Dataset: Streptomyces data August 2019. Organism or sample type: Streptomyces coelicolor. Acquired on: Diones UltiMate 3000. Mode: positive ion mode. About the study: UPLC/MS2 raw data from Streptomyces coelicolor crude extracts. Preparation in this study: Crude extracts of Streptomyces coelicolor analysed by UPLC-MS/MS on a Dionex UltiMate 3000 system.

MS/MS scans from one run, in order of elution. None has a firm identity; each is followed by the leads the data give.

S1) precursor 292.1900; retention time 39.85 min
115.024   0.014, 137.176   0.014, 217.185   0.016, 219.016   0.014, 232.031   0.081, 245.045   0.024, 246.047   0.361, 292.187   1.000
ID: The ion is C15H27NNaO3+. Another ion of the same compound would help confirm this.

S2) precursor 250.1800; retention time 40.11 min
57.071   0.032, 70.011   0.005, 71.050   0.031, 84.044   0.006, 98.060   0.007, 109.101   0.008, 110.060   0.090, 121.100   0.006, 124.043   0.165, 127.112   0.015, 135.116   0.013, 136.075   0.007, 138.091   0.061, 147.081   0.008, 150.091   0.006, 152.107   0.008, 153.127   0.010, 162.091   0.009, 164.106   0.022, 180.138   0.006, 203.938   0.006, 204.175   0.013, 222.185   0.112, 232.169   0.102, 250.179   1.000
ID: C15H24NO2+; most likely C15H23NO2 as [M+H]+. No structure assigned. Estimated probability 0.86.
Peak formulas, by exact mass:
- 57.071 C4H9+ (loss of C11H15NO2)
- 71.050 C4H7O+ (loss of C11H17NO)
- 98.060 C5H8NO+ (loss of C10H16O)
- 109.101 C8H13+ (loss of C7H11NO2)
- 110.060 C6H8NO+ (loss of C9H16O)
- 127.112 C8H15O+ (loss of C7H9NO)
- 135.116 C10H15+ (loss of C5H9NO2)
- 136.075 C8H10NO+ (loss of C7H14O)
- 138.091 C8H12NO+ (loss of C7H12O)
- 147.081 C10H11O+ (loss of C5H13NO)
- 152.107 C9H14NO+ (loss of C6H10O)
- 153.127 C10H17O+ (loss of C5H7NO)
- 162.091 C10H12NO+ (loss of C5H12O)
- 164.106 C10H14NO+ (loss of C5H10O)
- 204.175 C14H22N+ (loss of CH2O2)
- 222.185 C14H24NO+ (loss of CO)
- 232.169 C15H22NO+ (loss of H2O)
- 250.179 C15H24NO2+ precursor

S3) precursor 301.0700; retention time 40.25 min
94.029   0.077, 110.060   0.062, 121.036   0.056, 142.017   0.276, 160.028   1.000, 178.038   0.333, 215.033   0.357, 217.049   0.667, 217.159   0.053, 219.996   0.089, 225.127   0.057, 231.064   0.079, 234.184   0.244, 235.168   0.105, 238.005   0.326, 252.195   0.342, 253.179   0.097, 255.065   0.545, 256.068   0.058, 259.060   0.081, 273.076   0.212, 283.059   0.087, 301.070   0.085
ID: The ion is C16H13O6+. Much of the strong signal is not assigned to this ion.

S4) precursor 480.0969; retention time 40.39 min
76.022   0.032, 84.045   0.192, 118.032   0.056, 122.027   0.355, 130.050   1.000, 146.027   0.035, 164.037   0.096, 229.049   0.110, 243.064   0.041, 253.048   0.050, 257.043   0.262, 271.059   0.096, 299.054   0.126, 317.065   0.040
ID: C21H22NO10S+; most likely C21H21NO10S as [M+H]+. No structure assigned. This scan alone may not settle the call. Estimated probability 0.82.
Peak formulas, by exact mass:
- 84.045 C4H6NO+
- 118.032 C4H8NOS+
- 122.027 C3H8NO2S+
- 130.050 C5H8NO3+
- 164.037 C5H10NO3S+
- 229.049 C13H9O4+
- 243.064 C14H11O4+
- 253.048 C15H9O4+
- 257.043 C14H9O5+
- 271.059 C15H11O5+
- 317.065 C16H13O7+ (loss of C5H9NO3S)

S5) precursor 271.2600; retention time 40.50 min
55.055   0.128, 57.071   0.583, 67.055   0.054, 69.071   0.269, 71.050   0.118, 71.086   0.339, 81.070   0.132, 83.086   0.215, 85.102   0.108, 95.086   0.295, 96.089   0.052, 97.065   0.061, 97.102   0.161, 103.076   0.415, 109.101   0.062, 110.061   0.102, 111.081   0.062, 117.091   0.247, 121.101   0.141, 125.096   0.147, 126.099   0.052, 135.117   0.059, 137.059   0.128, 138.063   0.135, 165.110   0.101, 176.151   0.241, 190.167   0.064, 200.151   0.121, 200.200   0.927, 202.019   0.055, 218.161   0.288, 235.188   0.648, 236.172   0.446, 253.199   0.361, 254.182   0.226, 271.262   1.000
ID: Small ions: 71.086 C5H11+, 71.050 C4H7O+, 69.071 C5H9+, 67.055 C5H7+, 57.071 C4H9+.

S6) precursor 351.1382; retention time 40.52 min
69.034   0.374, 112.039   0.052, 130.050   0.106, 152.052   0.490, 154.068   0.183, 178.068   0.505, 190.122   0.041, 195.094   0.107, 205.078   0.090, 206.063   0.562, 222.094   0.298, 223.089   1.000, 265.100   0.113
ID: C17H23N2O4S+; most likely C17H22N2O4S as [M+H]+. No structure assigned. Class: Carboxylic acids and derivatives. This scan alone may not settle the call. Estimated probability 0.78.
Peak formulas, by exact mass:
- 69.034 C4H5O+
- 112.039 C5H6NO2+
- 130.050 C5H8NO3+
- 152.052 C8H10NS+ (loss of C9H13NO4)
- 154.068 C8H12NS+ (loss of C9H11NO4)
- 178.068 C10H12NS+ (loss of C7H11NO4)
- 190.122 C12H16NO+ (loss of C5H7NO3S)
- 195.094 C10H15N2S+ (loss of C7H8O4)
- 205.078 C11H13N2S+ (loss of C6H10O4)
- 206.063 C11H12NOS+ (loss of C6H11NO3)
- 222.094 C12H16NOS+ (loss of C5H7NO3)
- 223.089 C11H15N2OS+ (loss of C6H8O3)
- 265.100 C13H17N2O2S+ (loss of C4H6O2)

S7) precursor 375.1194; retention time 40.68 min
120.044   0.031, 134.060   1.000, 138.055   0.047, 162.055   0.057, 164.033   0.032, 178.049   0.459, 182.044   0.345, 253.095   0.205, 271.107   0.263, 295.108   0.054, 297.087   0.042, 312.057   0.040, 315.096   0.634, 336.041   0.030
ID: C18H19N2O7+; most likely C18H18N2O7 as [M+H]+. No structure assigned. Estimated probability 0.78.
Peak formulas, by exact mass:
- 134.060 C8H8NO+
- 138.055 C7H8NO2+
- 162.055 C9H8NO2+
- 178.049 C9H8NO3+ (loss of C9H11NO4)
- 182.044 C8H8NO4+ (loss of C10H11NO3)
- 253.095 C12H15NO5+•
- 271.107 C15H15N2O3+ (loss of C3H4O4)
- 295.108 C17H15N2O3+ (loss of CH4O4)
- 297.087 C16H13N2O4+ (loss of C2H6O3)
- 315.096 C16H15N2O5+ (loss of C2H4O2)

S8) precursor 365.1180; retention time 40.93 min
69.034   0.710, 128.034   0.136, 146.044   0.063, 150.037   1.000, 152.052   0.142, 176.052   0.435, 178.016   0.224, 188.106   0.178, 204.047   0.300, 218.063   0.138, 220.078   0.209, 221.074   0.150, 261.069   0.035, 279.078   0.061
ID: Tentative composition C17H21N2O5S+. Estimated probability 0.63.
Peak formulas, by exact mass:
- 69.034 C4H5O+
- 128.034 C5H6NO3+
- 146.044 C5H8NO4+
- 150.037 C8H8NS+
- 152.052 C8H10NS+
- 176.052 C10H10NS+ (loss of C7H11NO5)
- 178.016 C5H8NO4S+ (loss of C12H13NO)
- 188.106 C12H14NO+ (loss of C5H7NO4S)
- 204.047 C11H10NOS+ (loss of C6H11NO4)
- 218.063 C12H12NOS+ (loss of C5H9NO4)
- 220.078 C12H14NOS+ (loss of C5H7NO4)
- 221.074 C11H13N2OS+ (loss of C6H8O4)
- 279.078 C13H15N2O3S+ (loss of C4H6O2)

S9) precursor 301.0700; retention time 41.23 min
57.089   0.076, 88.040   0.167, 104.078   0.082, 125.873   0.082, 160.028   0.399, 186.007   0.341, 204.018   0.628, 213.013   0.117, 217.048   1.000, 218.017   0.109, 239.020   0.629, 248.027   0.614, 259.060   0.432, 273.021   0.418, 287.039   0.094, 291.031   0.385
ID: Precursor loses C2H2O to 259.060. Small ions: 88.040 C3H6NO2+.

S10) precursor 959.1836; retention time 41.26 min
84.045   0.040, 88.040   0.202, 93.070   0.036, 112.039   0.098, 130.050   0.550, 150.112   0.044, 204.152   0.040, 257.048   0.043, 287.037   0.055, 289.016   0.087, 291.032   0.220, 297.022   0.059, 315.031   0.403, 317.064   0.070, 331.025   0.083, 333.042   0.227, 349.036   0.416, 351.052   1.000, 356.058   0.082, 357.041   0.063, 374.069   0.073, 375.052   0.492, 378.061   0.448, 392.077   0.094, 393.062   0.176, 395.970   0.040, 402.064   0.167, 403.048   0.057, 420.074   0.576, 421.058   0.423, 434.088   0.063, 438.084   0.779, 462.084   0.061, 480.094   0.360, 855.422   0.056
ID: C42H43N2O20S2+; most likely C21H21NO10S as [2M+H]+. No structure assigned. Another ion of the same compound would help confirm this. Estimated probability 0.81.
Peak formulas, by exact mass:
- 88.040 C3H6NO2+
- 112.039 C5H6NO2+
- 130.050 C5H8NO3+
- 150.112 C6H16NO3+
- 257.048 C11H13O5S+
- 356.058 C18H14NO5S+

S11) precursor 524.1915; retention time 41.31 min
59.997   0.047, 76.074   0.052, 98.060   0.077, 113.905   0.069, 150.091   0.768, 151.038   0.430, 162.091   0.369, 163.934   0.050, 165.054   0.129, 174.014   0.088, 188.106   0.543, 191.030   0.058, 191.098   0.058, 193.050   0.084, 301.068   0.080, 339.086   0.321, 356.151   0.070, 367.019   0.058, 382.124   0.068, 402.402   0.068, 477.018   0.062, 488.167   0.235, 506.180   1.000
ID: Tentative composition C28H30NO9+. Estimated probability 0.78.
Peak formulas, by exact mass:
- 98.060 C5H8NO+
- 150.091 C9H12NO+
- 151.038 C8H7O3+
- 162.091 C10H12NO+
- 165.054 C9H9O3+
- 188.106 C12H14NO+
- 193.050 C10H9O4+
- 339.086 C19H15O6+ (loss of C9H15NO3)
- 488.167 C28H26NO7+ (loss of 2 H2O)
- 506.180 C28H28NO8+ (loss of H2O)

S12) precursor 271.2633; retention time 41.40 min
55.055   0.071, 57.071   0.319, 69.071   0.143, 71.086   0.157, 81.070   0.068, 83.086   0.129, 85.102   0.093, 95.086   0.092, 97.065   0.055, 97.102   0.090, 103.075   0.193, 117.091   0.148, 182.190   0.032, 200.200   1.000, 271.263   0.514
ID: C17H35O2+; most likely C17H34O2 as [M+H]+. No structure assigned. Estimated probability 0.99.
Peak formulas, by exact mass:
- 55.055 C4H7+
- 57.071 C4H9+
- 69.071 C5H9+
- 71.086 C5H11+
- 81.070 C6H9+ (loss of C11H26O2)
- 83.086 C6H11+ (loss of C11H24O2)
- 85.102 C6H13+ (loss of C11H22O2)
- 95.086 C7H11+ (loss of C10H24O2)
- 97.065 C6H9O+ (loss of C11H26O)
- 97.102 C7H13+ (loss of C10H22O2)
- 103.075 C5H11O2+ (loss of C12H24)
- 117.091 C6H13O2+ (loss of C11H22)
- 271.263 C17H35O2+ precursor

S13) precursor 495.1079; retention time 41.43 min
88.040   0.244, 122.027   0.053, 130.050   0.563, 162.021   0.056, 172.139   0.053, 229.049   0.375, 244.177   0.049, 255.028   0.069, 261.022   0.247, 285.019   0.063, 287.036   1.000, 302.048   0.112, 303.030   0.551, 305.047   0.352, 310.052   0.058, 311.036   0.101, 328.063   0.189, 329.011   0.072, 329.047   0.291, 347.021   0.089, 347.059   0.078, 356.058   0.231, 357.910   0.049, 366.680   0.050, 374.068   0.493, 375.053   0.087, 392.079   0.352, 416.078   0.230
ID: Small ions: 130.050 C5H8NO3+, 88.040 C3H6NO2+. Ranked ion formulas (unconfirmed): C21H23N2O10S+, score 0.13.

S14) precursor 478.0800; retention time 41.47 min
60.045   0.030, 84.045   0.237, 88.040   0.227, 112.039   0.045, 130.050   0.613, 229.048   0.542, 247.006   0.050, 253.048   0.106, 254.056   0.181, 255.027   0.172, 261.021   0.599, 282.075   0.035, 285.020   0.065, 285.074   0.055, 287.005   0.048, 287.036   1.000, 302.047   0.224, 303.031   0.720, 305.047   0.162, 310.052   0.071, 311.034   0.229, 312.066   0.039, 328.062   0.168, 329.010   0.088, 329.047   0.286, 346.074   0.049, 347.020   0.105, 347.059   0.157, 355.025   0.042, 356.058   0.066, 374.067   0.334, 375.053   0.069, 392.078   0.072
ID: Precursor loses C6H8O6 to 302.047. Ranked ion formulas (unconfirmed): C21H20NO10S+, score 0.74. Under C21H20NO10S+: peaks explained: 375.053 C18H15O7S+, 356.058 C18H14NO5S+, 355.025 C18H11O6S+, 347.059 C17H15O6S+, 346.074 C17H16NO5S+, 329.047 C17H13O5S+, 329.010 C16H9O6S+, 328.062 C17H14NO4S+, 310.052 C17H12NO3S+, 305.047 C15H13O5S+, 303.031 C15H11O5S+, 302.047 C15H12NO4S+, 287.036 C15H11O4S+, 287.005 C7H11O10S+, 285.020 C15H9O4S+, 261.021 C13H9O4S+, 253.048 C15H9O4+, 247.006 C12H7O4S+, 229.048 C13H9O4+.

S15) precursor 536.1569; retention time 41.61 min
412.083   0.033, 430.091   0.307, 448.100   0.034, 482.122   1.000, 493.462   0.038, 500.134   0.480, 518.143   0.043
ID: Precursor loses 2 H2O to 500.134, 3 H2O to 482.122.

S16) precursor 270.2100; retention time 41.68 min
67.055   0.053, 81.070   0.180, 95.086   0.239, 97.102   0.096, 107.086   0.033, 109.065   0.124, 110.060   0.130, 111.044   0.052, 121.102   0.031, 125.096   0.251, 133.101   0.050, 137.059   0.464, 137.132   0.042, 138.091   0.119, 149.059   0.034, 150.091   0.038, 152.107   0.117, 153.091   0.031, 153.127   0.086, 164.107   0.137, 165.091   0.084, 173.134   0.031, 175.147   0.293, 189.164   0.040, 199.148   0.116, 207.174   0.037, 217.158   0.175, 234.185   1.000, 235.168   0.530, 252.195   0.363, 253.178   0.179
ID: Small ions: 67.055 C5H7+.
